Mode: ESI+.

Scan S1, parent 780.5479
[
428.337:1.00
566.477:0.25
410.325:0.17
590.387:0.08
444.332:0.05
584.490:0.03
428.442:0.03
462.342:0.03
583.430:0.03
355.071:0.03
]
Tentatively the lipid Hex2Cer 28:0;O2 (C40H77NO13, [M+H]+). Confidence 0.56. Retention 5.1 min.
Peak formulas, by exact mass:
  590.387 C30H56NO10+
  566.477 C34H64NO5+
  444.332 C24H46NO6+
  428.337 C24H46NO5+
  410.325 C24H44NO4+

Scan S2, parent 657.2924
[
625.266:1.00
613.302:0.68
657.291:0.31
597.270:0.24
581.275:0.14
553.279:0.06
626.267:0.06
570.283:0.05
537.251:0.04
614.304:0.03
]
Best ion formula, uncertain: C36H41N4O8+. A better scan would help confirm this. Confidence 0.70. Retention 5.4 min.
Peak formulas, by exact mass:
  657.291 precursor
  625.266 C35H37N4O7+ (loss of CH4O)
  613.302 C35H41N4O6+ (loss of CO2)
  597.270 C34H37N4O6+ (loss of C2H4O2)
  581.275 C34H37N4O5+ (loss of C2H4O3)

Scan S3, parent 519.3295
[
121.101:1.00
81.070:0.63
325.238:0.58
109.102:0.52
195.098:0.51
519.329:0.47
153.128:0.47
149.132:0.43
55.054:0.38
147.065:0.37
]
Low-mass fragments fit 149.132 C11H17+, 121.101 C9H13+, 81.070 C6H9+, 55.054 C4H7+. Retention 5.6 min.

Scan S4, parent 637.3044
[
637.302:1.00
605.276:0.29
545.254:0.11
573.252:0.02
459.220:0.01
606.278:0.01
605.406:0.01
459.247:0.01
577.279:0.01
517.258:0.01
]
C37H41N4O6+; most likely C37H40N4O6 as [M+H]+. No structure assigned. Class: Tetrapyrroles and derivatives. Confidence 0.76. Retention 5.9 min.
Peak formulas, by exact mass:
  637.302 precursor
  605.276 C36H37N4O5+ (loss of CH4O)
  573.252 C35H33N4O4+ (loss of C2H8O2)
  545.254 C34H33N4O3+ (loss of C3H8O3)
Candidates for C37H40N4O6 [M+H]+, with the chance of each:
  C=Cc1c2[nH]c(c1C)C=C1NC(=C3c4[nH]c(c(C)c4C(=O)C3C(=O)OC)C=c3[nH]c(c(C=O)c3CC)=C2)C(CCC(=O)OCC)C1C, p=0.08
  C=Cc1c(C)c2cc3nc(c(CC(=O)OC)c4nc(cc5[nH]c(cc1[nH]2)c(C)c5CC)C(C)=C4C(=O)OC)C(CCC(=O)OC)=C3C (in silico), p=0.08
  none of these, p=0.84

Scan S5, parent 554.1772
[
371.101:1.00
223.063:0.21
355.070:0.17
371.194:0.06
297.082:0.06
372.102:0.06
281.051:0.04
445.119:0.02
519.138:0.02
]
Likely siloxane background ion. Confidence 0.95. Retention 5.3 min.

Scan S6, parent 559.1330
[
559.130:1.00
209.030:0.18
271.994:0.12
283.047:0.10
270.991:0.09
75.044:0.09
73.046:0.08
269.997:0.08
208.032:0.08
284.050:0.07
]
Low-mass fragments fit 75.044 C3H7O2+. Retention 5.3 min.

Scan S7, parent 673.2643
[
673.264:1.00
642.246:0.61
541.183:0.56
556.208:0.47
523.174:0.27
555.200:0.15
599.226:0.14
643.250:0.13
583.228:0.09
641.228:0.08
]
Candidate ion formulas, none certain: C38H41O11+ 0.29. Retention 5.2 min.

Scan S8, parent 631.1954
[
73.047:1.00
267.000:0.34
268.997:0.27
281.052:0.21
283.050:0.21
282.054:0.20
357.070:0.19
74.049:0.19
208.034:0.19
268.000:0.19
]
Likely siloxane background ion. Confidence 0.95. Retention 6.0 min.

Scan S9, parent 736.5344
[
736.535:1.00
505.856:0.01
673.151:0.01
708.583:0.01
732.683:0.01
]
Composition C40H75NNaO9+; not identified further. Another ion of the same compound would help confirm this. Retention 6.2 min.

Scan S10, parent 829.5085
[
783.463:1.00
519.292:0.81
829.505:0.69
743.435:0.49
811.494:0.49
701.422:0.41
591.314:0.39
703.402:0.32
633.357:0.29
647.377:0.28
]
Losses from the precursor: H2O to 811.494, C2H6O to 783.463. Retention 5.1 min.

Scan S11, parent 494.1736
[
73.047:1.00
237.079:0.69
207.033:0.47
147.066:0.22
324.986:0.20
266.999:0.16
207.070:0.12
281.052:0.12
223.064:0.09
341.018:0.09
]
Likely siloxane background ion. Confidence 0.95. Retention 5.7 min.

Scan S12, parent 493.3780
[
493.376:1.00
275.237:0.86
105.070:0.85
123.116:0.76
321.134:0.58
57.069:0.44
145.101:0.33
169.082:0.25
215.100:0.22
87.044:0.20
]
[M+Na]+ of C30H50N2O2; a weak lead is N-arachinoyl-5-hydroxytryptamide, CCCCCCCCCCCCCCCCCCCC(=O)NCCc1c[nH]c2ccc(O)cc12 or something close to it. Another ion of the same compound would help confirm this. Confidence 0.61. Retention 6.2 min.
Peak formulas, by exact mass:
  493.376 precursor
  275.237 C19H31O+
  145.101 C11H13+
  123.116 C9H15+
  105.070 C8H9+
  87.044 C4H7O2+
  57.069 C4H9+

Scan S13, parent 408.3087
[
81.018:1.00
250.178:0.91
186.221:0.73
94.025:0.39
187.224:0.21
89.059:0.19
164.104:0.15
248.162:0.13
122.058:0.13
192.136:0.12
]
Candidate ion formulas, none certain: C24H42NO4+ 0.32. Low-mass fragments fit 89.059 C4H9O2+. Often a marker: 89.059 (polyethylene glycol unit); isomers are possible. Retention 5.1 min.

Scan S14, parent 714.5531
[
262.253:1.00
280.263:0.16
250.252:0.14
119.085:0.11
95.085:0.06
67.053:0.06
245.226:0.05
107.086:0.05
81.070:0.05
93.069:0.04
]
Tentatively the lipid HexCer 34:2;O3 (C40H75NO9, [M+H]+). Confidence 0.69. Retention 6.2 min.
Peak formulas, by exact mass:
  280.263 C18H34NO+
  262.253 C18H32N+
  250.252 C17H32N+
  245.226 C18H29+
  119.085 C9H11+
  107.086 C8H11+
  95.085 C7H11+
  93.069 C7H9+
  81.070 C6H9+
  67.053 C5H7+

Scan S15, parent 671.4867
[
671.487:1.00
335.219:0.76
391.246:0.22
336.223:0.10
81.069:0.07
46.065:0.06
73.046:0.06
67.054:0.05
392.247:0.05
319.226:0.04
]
Best ion formula, uncertain: C39H68NaO7+. A better scan would help confirm this. Confidence 0.64. Retention 6.1 min.
Peak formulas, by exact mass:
  671.487 precursor
  319.226 C20H31O3+
  81.069 C6H9+
  67.054 C5H7+
Candidates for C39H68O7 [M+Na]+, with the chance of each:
  Uvaricin, CCCCCCCCCCC(OC(C)=O)C1CCC(C2CCC(C(O)CCCCCCCCCCCCC3=CC(C)OC3=O)O2)O1, p=0.13
  CCCCCCCCCCCCC(OC(C)=O)C1CCC(C(CCCCCCCCCCCCC2=CC(C)OC2=O)OC(C)=O)O1, p=0.03
  CCCCCCCCCCC(OC(C)=O)C1CCC(C2CCC(C(O)CCCCCCCCCCCCC3C=C(C)OC3=O)O2)O1, p=0.03
  none of these, p=0.81

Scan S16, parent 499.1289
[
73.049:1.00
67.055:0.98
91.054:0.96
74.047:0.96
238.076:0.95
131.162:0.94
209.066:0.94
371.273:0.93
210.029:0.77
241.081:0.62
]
Low-mass fragments fit 91.054 C7H7+, 67.055 C5H7+. Often a marker: 91.054 (benzyl or tropylium); isomers are possible. Retention 5.6 min.

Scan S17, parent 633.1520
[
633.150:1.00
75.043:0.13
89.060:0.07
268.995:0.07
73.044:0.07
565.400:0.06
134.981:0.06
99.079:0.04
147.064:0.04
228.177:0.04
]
Low-mass fragments fit 89.060 C4H9O2+, 75.043 C3H7O2+. Often a marker: 89.060 (polyethylene glycol unit); isomers are possible. Retention 6.1 min.

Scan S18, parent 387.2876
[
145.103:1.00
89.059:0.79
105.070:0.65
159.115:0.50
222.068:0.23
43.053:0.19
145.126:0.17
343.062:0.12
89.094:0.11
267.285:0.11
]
Low-mass fragments fit 105.070 C8H9+, 89.059 C4H9O2+. Often a marker: 89.059 (polyethylene glycol unit); isomers are possible. Retention 5.5 min.

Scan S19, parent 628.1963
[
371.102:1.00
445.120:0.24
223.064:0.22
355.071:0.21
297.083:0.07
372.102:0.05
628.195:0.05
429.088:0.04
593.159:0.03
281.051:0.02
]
Likely siloxane background ion. Confidence 0.95. Retention 6.0 min.

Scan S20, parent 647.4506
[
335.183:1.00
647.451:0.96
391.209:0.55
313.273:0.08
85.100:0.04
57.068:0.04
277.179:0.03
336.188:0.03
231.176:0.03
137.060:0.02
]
C36H64NaO8+; most likely C36H64O8 as [M+Na]+. No structure assigned. Confidence 0.77. Retention 6.1 min.
Peak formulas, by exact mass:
  647.451 precursor
  391.209 C20H32NaO6+
  313.273 C19H37O3+

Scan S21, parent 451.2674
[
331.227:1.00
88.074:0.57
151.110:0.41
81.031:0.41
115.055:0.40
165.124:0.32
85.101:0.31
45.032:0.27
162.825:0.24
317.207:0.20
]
Low-mass fragments fit 88.074 C4H10NO+, 85.101 C6H13+, 45.032 C2H5O+. Retention 5.5 min.

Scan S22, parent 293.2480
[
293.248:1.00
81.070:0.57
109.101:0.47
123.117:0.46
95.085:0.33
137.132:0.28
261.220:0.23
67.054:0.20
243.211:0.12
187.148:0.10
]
Tentatively the lipid FA 18:3 methyl ester (C19H32O2, [M+H]+). Confidence 0.52. Retention 5.5 min.
Peak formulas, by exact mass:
  293.248 precursor
  261.220 C18H29O+ (loss of CH4O)
  243.211 C18H27+ (loss of CH6O2)
  137.132 C10H17+
  123.117 C9H15+
  109.101 C8H13+
  95.085 C7H11+
  81.070 C6H9+
  67.054 C5H7+

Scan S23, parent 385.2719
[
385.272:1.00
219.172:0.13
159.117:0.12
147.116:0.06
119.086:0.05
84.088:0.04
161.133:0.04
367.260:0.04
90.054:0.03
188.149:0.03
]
Best ion formula, uncertain: C25H37O3+. Confidence 0.54. Retention 5.5 min.
Peak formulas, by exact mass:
  385.272 precursor
  367.260 C25H35O2+ (loss of H2O)
  219.172 C15H23O+
  159.117 C12H15+
  147.116 C11H15+
  119.086 C9H11+
Candidates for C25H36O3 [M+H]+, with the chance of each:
  CC(=CCCC1=CC(=O)OC1)CCC1C2C(=O)CC(C)C3(C)CCC1(C)C23C, p=0.19
  CC(C1C=CC(=O)O1)C1CCC2C3CC=C4CC(O)CCC4(C)C3CCC12C, p=0.06
  CC(C)CC(=O)C1CCC2C3CC=C4C=C(C(=O)O)CCC4(C)C3CCC12C, p=0.05
  none of these, p=0.70

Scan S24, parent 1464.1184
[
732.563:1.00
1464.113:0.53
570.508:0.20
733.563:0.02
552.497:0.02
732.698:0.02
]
Best ion formula, uncertain: C80H155N2O20+. Another ion of the same compound would help confirm this. Much of the strong signal is not assigned to this ion. Retention 5.7 min.

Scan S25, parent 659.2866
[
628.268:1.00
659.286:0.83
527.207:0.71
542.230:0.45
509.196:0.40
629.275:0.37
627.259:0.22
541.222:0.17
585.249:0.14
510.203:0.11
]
C37H40N4NaO6+; most likely C37H40N4O6 as [M+Na]+. No structure assigned. Class: Tetrapyrroles and derivatives. Confidence 0.72. Retention 5.9 min.
Peak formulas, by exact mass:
  659.286 precursor
  629.275 C36H38N4NaO5+ (loss of CH2O)
  628.268 C36H37N4NaO5+•
  627.259 C36H36N4NaO5+ (loss of CH4O)
Candidates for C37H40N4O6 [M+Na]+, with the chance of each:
  C=CC1=C(C)C2=CC3=NC(=C(CC(=O)OC)C4=NC(=CC5=NC(=CC1=N2)C(C)=C5CC)C(C)=C4C(=O)OC)C(CCC(=O)OC)C3C, p=0.19
  C=Cc1c2[nH]c(c1C)C=C1NC(=C3c4[nH]c(c(C)c4C(=O)C3C(=O)OC)C=c3[nH]c(c(C=O)c3CC)=C2)C(CCC(=O)OCC)C1C, p=0.19
  none of these, p=0.62

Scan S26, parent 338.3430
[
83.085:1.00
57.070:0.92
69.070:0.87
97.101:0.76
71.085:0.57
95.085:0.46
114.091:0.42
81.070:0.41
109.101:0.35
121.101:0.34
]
C22H44NO+; most likely C22H43NO as [M+H]+. No structure assigned. Class: Fatty Acyls. Confidence 0.93. Retention 6.0 min.
Peak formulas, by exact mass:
  121.101 C9H13+
  114.091 C6H12NO+
  109.101 C8H13+
  97.101 C7H13+
  95.085 C7H11+
  83.085 C6H11+
  81.070 C6H9+
  71.085 C5H11+
  69.070 C5H9+
  57.070 C4H9+

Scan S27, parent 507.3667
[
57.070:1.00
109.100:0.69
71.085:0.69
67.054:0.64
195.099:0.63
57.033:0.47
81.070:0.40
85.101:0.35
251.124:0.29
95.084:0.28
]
Best ion formula, uncertain: C28H52NaO6+. Retention 5.9 min.
Peak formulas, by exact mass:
  251.124 C12H20NaO4+
  195.099 C9H16NaO3+
  109.100 C8H13+
  95.084 C7H11+
  85.101 C6H13+
  81.070 C6H9+
  71.085 C5H11+
  67.054 C5H7+
  57.070 C4H9+
  57.033 C3H5O+

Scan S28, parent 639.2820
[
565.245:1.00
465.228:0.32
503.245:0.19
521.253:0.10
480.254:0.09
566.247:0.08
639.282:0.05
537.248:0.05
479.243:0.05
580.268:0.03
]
Best ion formula, uncertain: C36H39N4O7+. Confidence 0.61. Retention 5.2 min.
Peak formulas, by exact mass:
  639.282 precursor
  565.245 C33H33N4O5+ (loss of C3H6O2)
  537.248 C32H33N4O4+
  480.254 C32H34NO3+

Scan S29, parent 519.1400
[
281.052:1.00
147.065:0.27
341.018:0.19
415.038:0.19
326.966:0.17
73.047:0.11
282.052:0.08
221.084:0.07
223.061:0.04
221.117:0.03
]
Likely siloxane background ion. Confidence 0.95. Retention 5.3 min.

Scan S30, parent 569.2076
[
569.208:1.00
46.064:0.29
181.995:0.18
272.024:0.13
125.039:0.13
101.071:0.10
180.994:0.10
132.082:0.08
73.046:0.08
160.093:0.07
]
[M+H]+ of C30H33ClN2O7; best candidate, uncertain: CCC(=O)c1ccc(Cl)cc1-c1cc(=O)n(C(CCOC(C)(C)C)C(=O)Nc2ccc(C(=O)O)cc2)cc1OC. A better scan would help confirm this. Confidence 0.60. Retention 6.2 min.
Peak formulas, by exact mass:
  569.208 precursor
  132.082 C9H10N+
  101.071 C4H9N2O+
  46.064 C2H8N+
Candidates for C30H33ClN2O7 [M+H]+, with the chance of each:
  CCC(=O)c1ccc(Cl)cc1-c1cc(=O)n(C(CCOC(C)(C)C)C(=O)Nc2ccc(C(=O)O)cc2)cc1OC, p=0.60
  none of these, p=0.40

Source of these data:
Organism or sample type: Thapsia garganica
Preparation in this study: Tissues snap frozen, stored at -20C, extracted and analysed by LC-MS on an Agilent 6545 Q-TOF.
Project: Thapsia Chemical Defense
